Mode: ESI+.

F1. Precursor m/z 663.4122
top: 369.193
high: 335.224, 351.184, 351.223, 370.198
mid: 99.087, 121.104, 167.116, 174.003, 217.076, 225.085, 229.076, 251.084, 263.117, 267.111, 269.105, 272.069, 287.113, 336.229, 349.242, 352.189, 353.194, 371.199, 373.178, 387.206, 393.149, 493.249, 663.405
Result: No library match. No formula scored well. RT 375 s.

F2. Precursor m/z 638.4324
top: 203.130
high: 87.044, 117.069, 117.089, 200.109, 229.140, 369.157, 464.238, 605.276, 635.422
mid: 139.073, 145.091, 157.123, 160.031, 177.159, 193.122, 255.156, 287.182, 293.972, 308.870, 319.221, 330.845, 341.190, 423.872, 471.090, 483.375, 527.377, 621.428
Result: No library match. No formula scored well. Low-mass fragments fit 157.123 C9H17O2+, 117.069 C9H9+, 87.044 C4H7O2+. RT 571 s.

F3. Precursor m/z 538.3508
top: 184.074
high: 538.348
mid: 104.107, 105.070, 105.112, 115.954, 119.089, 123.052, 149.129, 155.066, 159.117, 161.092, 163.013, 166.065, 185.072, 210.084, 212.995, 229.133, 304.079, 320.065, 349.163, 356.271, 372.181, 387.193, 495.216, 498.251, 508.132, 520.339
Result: A weak lead: LPC 18:1;O, C26H52NO8P, [M+H]+. RT 368 s.

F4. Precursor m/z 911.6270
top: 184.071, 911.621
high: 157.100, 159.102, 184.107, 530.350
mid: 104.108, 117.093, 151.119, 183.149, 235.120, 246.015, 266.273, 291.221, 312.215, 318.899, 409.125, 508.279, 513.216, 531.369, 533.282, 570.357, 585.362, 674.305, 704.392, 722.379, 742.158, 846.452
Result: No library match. No formula scored well. Low-mass fragments fit 159.102 C8H15O3+, 104.108 C5H14NO+. Commonly read as 104.108 (choline), though other structures fit. RT 427 s.

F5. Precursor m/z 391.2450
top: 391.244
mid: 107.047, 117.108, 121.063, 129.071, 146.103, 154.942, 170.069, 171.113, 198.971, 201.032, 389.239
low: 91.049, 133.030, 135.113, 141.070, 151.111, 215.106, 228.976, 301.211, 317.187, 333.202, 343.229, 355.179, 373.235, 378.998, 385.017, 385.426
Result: Tentative composition C21H36NaO5+. This scan alone may not settle the call. RT 406 s.

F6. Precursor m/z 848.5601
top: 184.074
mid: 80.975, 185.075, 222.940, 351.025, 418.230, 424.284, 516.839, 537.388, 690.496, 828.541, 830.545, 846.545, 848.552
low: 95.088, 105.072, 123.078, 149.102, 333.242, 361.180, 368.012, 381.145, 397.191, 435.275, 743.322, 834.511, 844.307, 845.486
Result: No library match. No formula scored well. RT 467 s.

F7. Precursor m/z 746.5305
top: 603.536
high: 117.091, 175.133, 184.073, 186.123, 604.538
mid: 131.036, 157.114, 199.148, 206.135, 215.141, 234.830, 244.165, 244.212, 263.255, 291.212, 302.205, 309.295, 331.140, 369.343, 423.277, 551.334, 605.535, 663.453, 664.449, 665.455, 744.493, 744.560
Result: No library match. No formula scored well. Low-mass fragments fit 117.091 C6H13O2+. RT 590 s.

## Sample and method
Source: Mus musculus
Instrument: maXis
Study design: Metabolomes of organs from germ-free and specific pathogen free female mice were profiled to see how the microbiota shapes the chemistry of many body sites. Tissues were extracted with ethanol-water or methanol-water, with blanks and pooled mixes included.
This injection: method: extraction ethanol-water (9:1); C18 positive ESI; extract: ethanol-water (9:1); sex: female; genotype: specific pathogen free; health: healthy
Title: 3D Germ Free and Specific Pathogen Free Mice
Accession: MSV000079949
